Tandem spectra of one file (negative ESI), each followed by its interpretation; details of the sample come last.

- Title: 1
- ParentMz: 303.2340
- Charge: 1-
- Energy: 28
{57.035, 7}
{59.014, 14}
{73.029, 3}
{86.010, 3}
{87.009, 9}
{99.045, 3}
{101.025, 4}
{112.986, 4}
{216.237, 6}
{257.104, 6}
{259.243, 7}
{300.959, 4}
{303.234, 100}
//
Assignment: Tentatively the lipid FA 20:4 (C20H32O2, [M-H]-). A better scan would help confirm this. Retention 11.9 min.
Peaks: 57.035 C3H5O- | 59.014 C2H3O2- | 73.029 C3H5O2- | 99.045 C5H7O2- | 259.243 C19H31- loss of CO2 | 303.234 C20H31O2- (precursor)

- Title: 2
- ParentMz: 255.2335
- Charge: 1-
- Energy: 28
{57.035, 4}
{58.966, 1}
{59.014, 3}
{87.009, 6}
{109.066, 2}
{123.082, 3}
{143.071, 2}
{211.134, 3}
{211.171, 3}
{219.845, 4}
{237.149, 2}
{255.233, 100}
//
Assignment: C16H31O2-; most likely C16H32O2 as [M-H]-. No structure assigned. Retention 11.9 min.

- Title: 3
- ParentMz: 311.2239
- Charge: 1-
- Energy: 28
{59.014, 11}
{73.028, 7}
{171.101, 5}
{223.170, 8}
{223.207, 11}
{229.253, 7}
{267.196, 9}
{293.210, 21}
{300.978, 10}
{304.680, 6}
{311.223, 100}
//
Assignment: C18H31O4-; most likely C18H32O4 as [M-H]-. No structure assigned. The spectrum may be mixed. Retention 11.9 min.

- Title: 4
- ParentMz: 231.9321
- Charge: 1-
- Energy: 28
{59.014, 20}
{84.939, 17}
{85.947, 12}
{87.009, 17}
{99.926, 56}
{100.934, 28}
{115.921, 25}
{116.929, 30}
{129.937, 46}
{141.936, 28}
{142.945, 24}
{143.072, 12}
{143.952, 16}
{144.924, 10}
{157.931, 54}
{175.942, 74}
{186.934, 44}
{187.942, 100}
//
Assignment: Reads as inorganic or metal-containing ion. Retention 11.9 min.

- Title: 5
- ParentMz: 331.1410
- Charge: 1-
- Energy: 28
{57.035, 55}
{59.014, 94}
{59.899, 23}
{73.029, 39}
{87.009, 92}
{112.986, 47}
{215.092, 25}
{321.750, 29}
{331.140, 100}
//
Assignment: Tentative composition C15H23O8-. A better scan would help confirm this. The spectrum may be mixed. Retention 11.9 min.
Peaks: 57.035 C3H5O- | 59.014 C2H3O2- | 73.029 C3H5O2- | 87.009 C3H3O3- | 331.140 C15H23O8- (precursor)

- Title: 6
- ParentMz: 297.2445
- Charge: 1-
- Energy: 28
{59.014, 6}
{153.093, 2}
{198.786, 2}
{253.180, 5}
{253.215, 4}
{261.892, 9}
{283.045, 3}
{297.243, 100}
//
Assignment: Tentative composition C18H33O3-. A better scan would help confirm this. The spectrum may be mixed. Retention 11.9 min.

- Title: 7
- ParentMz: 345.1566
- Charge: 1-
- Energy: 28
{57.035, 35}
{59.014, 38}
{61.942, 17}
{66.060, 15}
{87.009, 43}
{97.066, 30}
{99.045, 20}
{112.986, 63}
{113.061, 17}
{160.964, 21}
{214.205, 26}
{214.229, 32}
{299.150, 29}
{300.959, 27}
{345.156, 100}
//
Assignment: Tentative composition C16H25O8-. The call may need more than this one scan. Retention 11.9 min.
Peaks: 57.035 C3H5O- | 59.014 C2H3O2- | 87.009 C3H3O3- | 97.066 C6H9O- | 99.045 C5H7O2- | 113.061 C6H9O2- | 299.150 C15H23O6- loss of CH2O2 | 345.156 C16H25O8- (precursor)

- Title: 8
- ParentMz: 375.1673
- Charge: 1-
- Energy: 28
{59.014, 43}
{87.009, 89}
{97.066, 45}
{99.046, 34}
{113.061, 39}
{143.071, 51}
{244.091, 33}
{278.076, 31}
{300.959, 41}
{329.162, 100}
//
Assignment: Tentative composition C17H27O9-. This ion alone may not settle the call. The spectrum may be mixed. Retention 11.9 min.
Peaks: 59.014 C2H3O2- | 87.009 C3H3O3- | 97.066 C6H9O- | 99.046 C5H7O2- | 113.061 C6H9O2- | 143.071 C7H11O3- | 329.162 C16H25O7- loss of CH2O2

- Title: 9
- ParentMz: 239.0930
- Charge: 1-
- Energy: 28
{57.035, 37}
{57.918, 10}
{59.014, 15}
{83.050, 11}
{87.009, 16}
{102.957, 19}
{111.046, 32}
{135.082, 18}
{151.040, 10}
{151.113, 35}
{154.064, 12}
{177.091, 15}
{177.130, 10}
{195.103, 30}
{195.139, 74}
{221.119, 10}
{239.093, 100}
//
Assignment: C12H15O5-; most likely C12H16O5 as [M-H]-. No structure assigned. Retention 11.9 min.
Peaks: 57.035 C3H5O- | 59.014 C2H3O2- | 83.050 C5H7O- | 87.009 C3H3O3- | 111.046 C6H7O2- | 135.082 C9H11O- | 151.040 C8H7O3- loss of C4H8O2 | 151.113 C10H15O- loss of C2O4 | 154.064 C8H10O3-• | 177.091 C11H13O2- loss of CH2O3 | 195.103 C11H15O3- loss of CO2 | 239.093 C12H15O5- (precursor)
Candidates for C12H16O5 [M-H]-, with the chance of each: CMPF, CCCc1oc(CCC(=O)O)c(C(=O)O)c1C 0.29 | 3,4-dimethyl-5-carboxyethyl-2-furanpropanoic acid, Cc1c(CCC(=O)O)oc(CCC(=O)O)c1C 0.04 | none of these 0.67

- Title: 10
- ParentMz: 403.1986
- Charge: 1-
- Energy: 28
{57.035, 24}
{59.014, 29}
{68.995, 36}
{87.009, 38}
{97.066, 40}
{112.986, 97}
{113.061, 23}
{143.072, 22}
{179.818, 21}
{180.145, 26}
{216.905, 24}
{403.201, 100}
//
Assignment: Fragments with one fitting formula: 143.072 C7H11O3-, 113.061 C6H9O2-, 97.066 C6H9O-, 87.009 C3H3O3-, 59.014 C2H3O2-, 57.035 C3H5O-. The spectrum may be mixed. Retention 11.9 min.

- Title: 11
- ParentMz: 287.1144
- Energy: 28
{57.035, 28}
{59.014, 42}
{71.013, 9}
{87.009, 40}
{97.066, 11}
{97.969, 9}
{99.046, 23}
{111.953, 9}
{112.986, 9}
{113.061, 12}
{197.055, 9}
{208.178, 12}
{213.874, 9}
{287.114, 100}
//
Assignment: Tentative composition C13H19O7-. The spectrum may be mixed. Retention 12.0 min.
Peaks: 57.035 C3H5O- | 59.014 C2H3O2- | 71.013 C3H3O2- | 87.009 C3H3O3- | 97.066 C6H9O- | 99.046 C5H7O2- | 113.061 C6H9O2- | 287.114 C13H19O7- (precursor)

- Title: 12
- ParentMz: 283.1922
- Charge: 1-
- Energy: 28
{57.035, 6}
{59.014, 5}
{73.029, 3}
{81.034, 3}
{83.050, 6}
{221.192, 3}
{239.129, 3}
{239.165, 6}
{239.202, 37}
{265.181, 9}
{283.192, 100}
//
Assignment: C16H27O4-; most likely C16H28O4 as [M-H]-. No structure assigned. The spectrum may be mixed. Retention 12.0 min.
Peaks: 57.035 C3H5O- | 59.014 C2H3O2- | 73.029 C3H5O2- | 81.034 C5H5O- | 83.050 C5H7O- | 221.192 C15H25O- loss of CH2O3 | 239.129 C13H19O4- loss of C3H8 | 239.165 C14H23O3- loss of C2H4O | 239.202 C15H27O2- loss of CO2 | 265.181 C16H25O3- loss of H2O | 283.192 C16H27O4- (precursor)

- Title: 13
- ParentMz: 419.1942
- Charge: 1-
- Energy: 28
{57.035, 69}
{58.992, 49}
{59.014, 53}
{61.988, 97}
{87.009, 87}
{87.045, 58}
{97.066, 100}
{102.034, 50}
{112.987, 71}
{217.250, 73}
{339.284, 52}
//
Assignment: Tentative composition C19H31O10-. A better scan would help confirm this. The spectrum may be mixed. Retention 12.0 min.

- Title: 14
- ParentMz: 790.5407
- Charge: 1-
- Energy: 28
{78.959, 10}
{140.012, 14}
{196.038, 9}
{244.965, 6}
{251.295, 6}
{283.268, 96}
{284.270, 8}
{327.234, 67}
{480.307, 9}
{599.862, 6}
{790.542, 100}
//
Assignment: Composition C45H77NO8P-; not identified further. Retention 12.0 min.

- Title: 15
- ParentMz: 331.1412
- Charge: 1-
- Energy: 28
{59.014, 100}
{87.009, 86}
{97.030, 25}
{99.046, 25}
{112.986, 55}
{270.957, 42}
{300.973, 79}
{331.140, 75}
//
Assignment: Tentative composition C15H23O8-. This ion alone may not settle the call. The spectrum may be mixed. Retention 12.1 min.
Peaks: 59.014 C2H3O2- | 87.009 C3H3O3- | 97.030 C5H5O2- | 99.046 C5H7O2- | 331.140 C15H23O8- (precursor)

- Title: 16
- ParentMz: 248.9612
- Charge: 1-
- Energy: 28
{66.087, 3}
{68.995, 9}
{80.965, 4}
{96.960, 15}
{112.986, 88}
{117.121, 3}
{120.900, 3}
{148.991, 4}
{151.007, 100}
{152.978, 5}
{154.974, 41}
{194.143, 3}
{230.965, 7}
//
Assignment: Reads as inorganic or metal-containing ion. The spectrum may be mixed. Retention 12.1 min.

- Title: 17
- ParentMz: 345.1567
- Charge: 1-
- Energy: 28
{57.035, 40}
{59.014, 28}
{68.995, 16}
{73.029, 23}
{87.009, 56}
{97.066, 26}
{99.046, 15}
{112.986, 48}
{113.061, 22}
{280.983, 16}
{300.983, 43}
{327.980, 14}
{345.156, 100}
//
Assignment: Tentative composition C16H25O8-. A better scan would help confirm this. Retention 12.1 min.
Peaks: 57.035 C3H5O- | 59.014 C2H3O2- | 73.029 C3H5O2- | 87.009 C3H3O3- | 97.066 C6H9O- | 99.046 C5H7O2- | 113.061 C6H9O2- | 345.156 C16H25O8- (precursor)

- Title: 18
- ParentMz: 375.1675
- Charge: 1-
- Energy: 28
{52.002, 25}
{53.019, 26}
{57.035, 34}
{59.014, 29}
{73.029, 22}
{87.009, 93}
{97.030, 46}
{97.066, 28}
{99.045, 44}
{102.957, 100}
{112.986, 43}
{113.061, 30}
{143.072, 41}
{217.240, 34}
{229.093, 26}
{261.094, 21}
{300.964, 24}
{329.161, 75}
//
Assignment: Tentative composition C17H27O9-. This ion alone may not settle the call. The spectrum may be mixed. Retention 12.1 min.
Peaks: 57.035 C3H5O- | 59.014 C2H3O2- | 73.029 C3H5O2- | 87.009 C3H3O3- | 97.030 C5H5O2- | 97.066 C6H9O- | 99.045 C5H7O2- | 113.061 C6H9O2- | 143.072 C7H11O3- | 229.093 C7H17O8- | 329.161 C16H25O7- loss of CH2O2

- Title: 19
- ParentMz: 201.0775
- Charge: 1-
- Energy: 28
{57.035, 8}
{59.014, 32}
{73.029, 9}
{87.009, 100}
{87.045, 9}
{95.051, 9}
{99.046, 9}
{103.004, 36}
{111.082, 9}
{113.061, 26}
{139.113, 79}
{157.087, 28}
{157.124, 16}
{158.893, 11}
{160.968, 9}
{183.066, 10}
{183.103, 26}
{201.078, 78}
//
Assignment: C9H13O5-; most likely C9H14O5 as [M-H]-. No structure assigned. The spectrum may be mixed. Retention 12.1 min.
Peaks: 57.035 C3H5O- | 59.014 C2H3O2- | 73.029 C3H5O2- | 87.009 C3H3O3- | 87.045 C4H7O2- | 95.051 C6H7O- | 99.046 C5H7O2- | 103.004 C3H3O4- loss of C6H10O | 111.082 C7H11O- loss of C2H2O4 | 113.061 C6H9O2- loss of C3H4O3 | 157.087 C8H13O3- loss of CO2 | 183.066 C9H11O4- loss of H2O | 201.078 C9H13O5- (precursor)

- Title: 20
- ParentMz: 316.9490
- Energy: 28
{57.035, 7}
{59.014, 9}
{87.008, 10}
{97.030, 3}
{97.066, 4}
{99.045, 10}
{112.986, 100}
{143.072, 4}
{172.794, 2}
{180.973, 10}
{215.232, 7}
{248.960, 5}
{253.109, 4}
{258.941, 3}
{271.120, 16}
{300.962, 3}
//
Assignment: Reads as salt cluster ion (C5HO6F6Na2-). The spectrum may be mixed. Retention 12.1 min.

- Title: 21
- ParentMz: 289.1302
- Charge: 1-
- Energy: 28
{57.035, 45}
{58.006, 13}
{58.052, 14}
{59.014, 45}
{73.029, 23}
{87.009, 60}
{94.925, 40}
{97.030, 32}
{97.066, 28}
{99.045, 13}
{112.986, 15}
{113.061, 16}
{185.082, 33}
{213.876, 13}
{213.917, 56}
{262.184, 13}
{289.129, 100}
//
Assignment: Tentative composition C13H21O7-. Retention 12.1 min.
Peaks: 57.035 C3H5O- | 59.014 C2H3O2- | 73.029 C3H5O2- | 87.009 C3H3O3- | 97.030 C5H5O2- | 97.066 C6H9O- | 99.045 C5H7O2- | 113.061 C6H9O2- | 185.082 C9H13O4- | 289.129 C13H21O7- (precursor)

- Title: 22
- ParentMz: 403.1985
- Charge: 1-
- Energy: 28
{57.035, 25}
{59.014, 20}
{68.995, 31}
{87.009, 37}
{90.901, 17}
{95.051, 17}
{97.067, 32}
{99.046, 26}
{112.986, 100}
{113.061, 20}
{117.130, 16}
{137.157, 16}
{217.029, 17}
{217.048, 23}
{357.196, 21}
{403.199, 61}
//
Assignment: Tentative composition C19H31O9-. The call may need more than this one scan. The spectrum may be mixed. Retention 12.1 min.

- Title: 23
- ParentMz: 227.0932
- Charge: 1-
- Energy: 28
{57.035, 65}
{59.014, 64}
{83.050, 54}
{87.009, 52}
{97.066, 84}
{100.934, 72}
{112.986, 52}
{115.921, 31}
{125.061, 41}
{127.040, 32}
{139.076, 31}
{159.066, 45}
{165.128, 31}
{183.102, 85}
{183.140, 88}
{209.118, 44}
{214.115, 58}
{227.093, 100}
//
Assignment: Tentative composition C11H15O5-. The spectrum may be mixed. Retention 12.1 min.
Peaks: 57.035 C3H5O- | 59.014 C2H3O2- | 83.050 C5H7O- | 87.009 C3H3O3- | 97.066 C6H9O- | 125.061 C7H9O2- | 127.040 C6H7O3- | 139.076 C8H11O2- loss of C3H4O3 | 159.066 C7H11O4- loss of C4H4O | 183.102 C10H15O3- loss of CO2 | 227.093 C11H15O5- (precursor)

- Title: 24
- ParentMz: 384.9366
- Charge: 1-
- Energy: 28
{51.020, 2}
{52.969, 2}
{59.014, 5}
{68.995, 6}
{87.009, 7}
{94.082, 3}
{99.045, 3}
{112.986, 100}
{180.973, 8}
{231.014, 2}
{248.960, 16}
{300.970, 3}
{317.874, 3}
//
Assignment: Reads as salt cluster ion (C6O6F9Na2-). The spectrum may be mixed. Retention 12.1 min.

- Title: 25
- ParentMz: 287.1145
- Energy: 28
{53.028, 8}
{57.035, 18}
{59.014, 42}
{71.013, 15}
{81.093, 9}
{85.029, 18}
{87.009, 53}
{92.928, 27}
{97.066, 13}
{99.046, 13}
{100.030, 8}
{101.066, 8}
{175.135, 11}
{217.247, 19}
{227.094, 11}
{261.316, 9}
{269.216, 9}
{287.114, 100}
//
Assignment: Tentative composition C13H19O7-. A better scan would help confirm this. The spectrum may be mixed. Retention 12.1 min.
Peaks: 57.035 C3H5O- | 59.014 C2H3O2- | 71.013 C3H3O2- | 85.029 C4H5O2- | 87.009 C3H3O3- | 97.066 C6H9O- | 99.046 C5H7O2- | 227.094 C11H15O5- loss of C2H4O2 | 287.114 C13H19O7- (precursor)

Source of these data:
Source: Mus musculus
Mass spectrometer: Thermo Q Exactive HF hybrid Orbitrap
Material: liver
Medium: standard chow diet
Data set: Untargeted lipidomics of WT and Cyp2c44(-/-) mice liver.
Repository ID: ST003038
